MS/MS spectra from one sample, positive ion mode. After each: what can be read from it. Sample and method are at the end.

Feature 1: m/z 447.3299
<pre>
55.0536,5405 <C4H7+>
57.0340,1588 <C3H5O+>
61.0276,2390 <C2H5O2+>
67.0531,1765
69.0339,10000 <C4H5O+>
69.0689,933 <C5H9+>
71.0472,664
73.0272,1010
79.0536,1050 <C6H7+>
83.0482,1304 <C5H7O+>
83.0864,1318 <C6H11+>
85.0276,916 <C4H5O2+>
87.0443,762 <C4H7O2+>
93.0696,1282 <C7H9+>
97.0273,651 <C5H5O2+>
97.1002,935 <C7H13+>
99.0433,1469 <C5H7O2+>
103.0395,728 <C4H7O3+>
111.0439,1375 <C6H7O2+>
121.1002,1412 <C9H13+>
135.1139,1020
147.0618,1097
</pre>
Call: Tentative composition C24H47O7+. A better scan would help confirm this. Eluted at 7.9 min.

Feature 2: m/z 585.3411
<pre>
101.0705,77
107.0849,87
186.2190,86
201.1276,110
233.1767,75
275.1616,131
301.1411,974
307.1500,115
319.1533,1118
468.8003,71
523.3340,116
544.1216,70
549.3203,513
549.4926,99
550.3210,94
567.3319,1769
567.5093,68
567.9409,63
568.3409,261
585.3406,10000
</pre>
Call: Losses from the precursor: H2O to 567.3319, 2 H2O to 549.3203. No confident formula. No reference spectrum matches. Eluted at 7.9 min.

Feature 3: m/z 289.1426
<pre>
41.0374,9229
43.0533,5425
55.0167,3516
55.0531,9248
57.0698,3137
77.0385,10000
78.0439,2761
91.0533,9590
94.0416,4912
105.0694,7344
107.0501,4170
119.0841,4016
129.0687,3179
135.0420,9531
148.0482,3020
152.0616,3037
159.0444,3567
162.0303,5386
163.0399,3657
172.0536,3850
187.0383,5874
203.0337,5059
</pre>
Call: Ion formula C17H21O4+; adduct and structure open. Eluted at 7.9 min.

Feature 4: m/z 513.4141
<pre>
71.0851,2368 <C5H11+>
81.0699,2445 <C6H9+>
83.0851,2223 <C6H11+>
97.1003,2401 <C7H13+>
109.1005,2688 <C8H13+>
111.1158,3337 <C8H15+>
135.1178,3821
137.1337,3027
149.1315,5205 <C11H17+>
151.1479,2202 <C11H19+>
163.1108,5698 <C11H15O+>
163.1486,2461 <C12H19+>
167.1061,4473 <C10H15O2+>
177.1636,2054 <C13H21+>
181.1231,4529 <C11H17O2+>
193.1938,5181
195.1352,2104
219.2110,3853 <C16H27+>
233.2256,8408 <C17H29+>
243.2090,3013
261.2215,10000 <C18H29O+>
279.2312,7773 <C18H31O2+>
</pre>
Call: Tentative composition C30H57O6+. Eluted at 7.9 min.

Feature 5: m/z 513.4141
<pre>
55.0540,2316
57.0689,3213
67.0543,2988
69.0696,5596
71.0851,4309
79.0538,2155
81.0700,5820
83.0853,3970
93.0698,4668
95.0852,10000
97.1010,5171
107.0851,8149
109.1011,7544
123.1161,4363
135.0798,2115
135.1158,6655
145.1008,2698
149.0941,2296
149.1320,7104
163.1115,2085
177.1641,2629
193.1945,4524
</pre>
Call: Candidate ion formulas, none certain: C30H57O6+ 0.79. The first would be C30H56O6 as [M+H]+. Under C30H57O6+: fragment formulas: 193.1945 C14H25+, 177.1641 C13H21+, 163.1115 C11H15O+, 149.1320 C11H17+, 145.1008 C11H13+, 135.1158 C10H15+, 135.0798 C9H11O+, 123.1161 C9H15+, 109.1011 C8H13+, 107.0851 C8H11+, 97.1010 C7H13+, 95.0852 C7H11+, 93.0698 C7H9+, 83.0853 C6H11+, 81.0700 C6H9+, 79.0538 C6H7+, 71.0851 C5H11+, 69.0696 C5H9+, 67.0543 C5H7+, 57.0689 C4H9+, 55.0540 C4H7+. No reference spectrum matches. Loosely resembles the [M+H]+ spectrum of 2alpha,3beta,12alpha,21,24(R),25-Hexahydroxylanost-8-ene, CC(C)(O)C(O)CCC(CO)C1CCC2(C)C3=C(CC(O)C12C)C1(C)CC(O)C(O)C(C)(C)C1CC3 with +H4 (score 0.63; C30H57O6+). Eluted at 7.9 min.

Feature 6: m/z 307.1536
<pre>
41.0374,5137
43.0541,2290 <C3H7+>
55.0538,8413 <C4H7+>
67.0532,1697 <C5H7+>
69.0698,1808 <C5H9+>
79.0539,1600 <C6H7+>
91.0538,2791 <C7H7+>
117.0693,1484 <C9H9+>
119.0490,2329 <C8H7O+>
131.0497,1633 <C9H7O+>
145.0651,1536 <C10H9O+>
157.0283,2295
159.0443,1621 <C10H7O2+>
163.0379,3223 <C9H7O3+>
173.0218,4021
173.0599,1490 <C11H9O2+>
174.0306,1927 <C10H6O3+•>
175.0376,10000
187.0381,8691
189.0550,2834 <C11H9O3+>
191.0335,2734 <C10H7O4+>
201.0542,2744
</pre>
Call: Ion C17H23O5+, likely [M+H]+ of C17H22O5; structure open. Eluted at 8.0 min.
Candidates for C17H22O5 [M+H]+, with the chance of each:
  CCCCCCCC1CC2=CC(=O)C(C(=O)O)=C(O)C2=CO1: 0.15
  something else: 0.85

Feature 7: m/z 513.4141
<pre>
109.1032,337
123.1196,651
149.1310,965
151.1466,357
167.1080,531
169.1197,529
181.1228,1476 <C11H17O2+>
193.1942,350
209.1663,331
219.1750,280
219.2057,397
233.2248,2489
261.2222,3064 <C18H29O+>
269.2088,277
279.1850,379
279.2318,10000 <C18H31O2+>
280.2291,414
297.2415,4792 <C18H33O3+>
459.3806,504
477.3930,910 <C30H53O4+ loss of 2 H2O>
495.4034,1859 <C30H55O5+ loss of H2O>
513.4136,5327 <C30H57O6+ (precursor)>
</pre>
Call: Tentative composition C30H57O6+. Eluted at 8.0 min.

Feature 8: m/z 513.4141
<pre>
71.0852,2522 <C5H11+>
81.0697,2935 <C6H9+>
95.0851,1873 <C7H11+>
97.1011,2371 <C7H13+>
111.1170,2168 <C8H15+>
121.1003,1766 <C9H13+>
123.1165,3037 <C9H15+>
135.1151,4609
149.1307,3423
163.1127,3369
163.1464,3857
167.1062,3525 <C10H15O2+>
181.1218,3916 <C11H17O2+>
193.1947,6318 <C14H25+>
195.1391,2646
209.1521,2524
219.2109,5625 <C16H27+>
223.1691,2029 <C14H23O2+>
233.2251,10000 <C17H29+>
243.2100,5244 <C18H27+>
261.2209,7192 <C18H29O+>
279.2315,7012 <C18H31O2+>
</pre>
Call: Tentative composition C30H57O6+. Eluted at 8.0 min.

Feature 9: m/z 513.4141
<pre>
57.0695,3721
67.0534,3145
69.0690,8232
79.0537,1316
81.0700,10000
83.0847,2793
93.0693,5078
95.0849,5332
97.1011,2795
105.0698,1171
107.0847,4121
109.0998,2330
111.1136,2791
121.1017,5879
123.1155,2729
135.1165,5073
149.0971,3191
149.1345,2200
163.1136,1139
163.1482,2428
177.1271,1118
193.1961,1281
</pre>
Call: Low-mass fragments fit 163.1482 C12H19+, 135.1165 C10H15+, 121.1017 C9H13+, 107.0847 C8H11+, 105.0698 C8H9+, 97.1011 C7H13+, 95.0849 C7H11+, 93.0693 C7H9+, 81.0700 C6H9+, 79.0537 C6H7+, 67.0534 C5H7+, 57.0695 C4H9+. No confident formula. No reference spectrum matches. Eluted at 8.0 min.

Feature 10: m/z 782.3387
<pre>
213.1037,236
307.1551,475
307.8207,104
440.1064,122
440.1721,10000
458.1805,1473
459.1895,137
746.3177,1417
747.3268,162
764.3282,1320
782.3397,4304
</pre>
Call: Losses from the precursor: H2O to 764.3282, 2 H2O to 746.3177. No confident formula. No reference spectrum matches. Eluted at 8.0 min.

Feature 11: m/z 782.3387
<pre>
156.0771,143
175.0405,360
184.0749,2268 <C12H10NO+>
185.1068,2330 <C12H13N2+>
189.0536,146
201.0542,112
207.9980,245
213.1026,10000 <C13H13N2O+>
214.1087,209
228.0769,3618 <C12H10N3O2+>
229.0790,100
240.0743,436
271.1276,269
289.1425,4749 <C17H21O4+>
290.1453,227
307.1524,2964
355.1201,176
440.1708,4521
441.1656,130
441.4343,107
</pre>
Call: Tentative composition C42H48N5O10+. Eluted at 8.0 min.

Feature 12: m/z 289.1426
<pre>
55.0533,1608 <C4H7+>
57.0685,1137
69.0688,2188 <C5H9+>
81.0691,756 <C6H9+>
119.0842,1345
131.0473,741
136.0759,878
157.0286,1404
159.0451,1183
159.0795,784 <C11H11O+>
173.0253,761
175.0384,6953 <C10H7O3+>
177.0534,1087
187.0387,2878 <C11H7O3+>
189.0537,1904 <C11H9O3+>
191.0331,1365 <C10H7O4+ loss of C7H14>
201.0553,1146 <C12H9O3+ loss of C5H12O>
203.0728,994
221.1552,1156
261.1489,3259 <C16H21O3+ loss of CO>
271.1328,956 <C17H19O3+ loss of H2O>
289.1425,10000 <C17H21O4+ (precursor)>
</pre>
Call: Ion C17H21O4+, likely [M+H]+ of C17H20O4; structure open. Eluted at 8.0 min.

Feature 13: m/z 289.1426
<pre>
41.0375,3586
51.0211,1488
55.0538,10000 <C4H7+>
68.9968,1740 <C3HO2+>
91.0535,2583 <C7H7+>
103.0547,4211 <C8H7+>
106.0430,1086
117.0338,1943 <C8H5O+>
117.0715,2629
119.0474,2949
121.0269,2722
131.0497,2291 <C9H7O+>
133.0649,1600 <C9H9O+>
135.0818,1238
141.0308,1354
142.0795,1108
145.0652,1460 <C10H9O+>
149.0214,1481
163.0403,2598
175.0406,4526
187.0390,1429 <C11H7O3+>
201.0542,1652 <C12H9O3+ loss of C5H12O>
</pre>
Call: Ion formula C17H21O4+; adduct and structure open. A better scan would help confirm this. Eluted at 8.0 min.

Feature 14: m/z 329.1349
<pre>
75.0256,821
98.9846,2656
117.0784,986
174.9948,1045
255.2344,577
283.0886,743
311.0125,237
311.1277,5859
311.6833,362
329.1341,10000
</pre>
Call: Ion formula C17H22NaO5+; adduct and structure open. This ion alone may not settle the call. Eluted at 8.0 min.

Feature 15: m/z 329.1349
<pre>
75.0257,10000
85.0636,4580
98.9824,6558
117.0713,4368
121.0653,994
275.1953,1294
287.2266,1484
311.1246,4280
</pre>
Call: Tentative composition C17H22NaO5+. A better scan would help confirm this. Some main peaks are unassigned, so the spectrum may be mixed. Eluted at 8.0 min.

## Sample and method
Sample origin: Penicillium atrosanguineum
Mass spectrometer: 6545 Q-TOF LC/MS
Preparation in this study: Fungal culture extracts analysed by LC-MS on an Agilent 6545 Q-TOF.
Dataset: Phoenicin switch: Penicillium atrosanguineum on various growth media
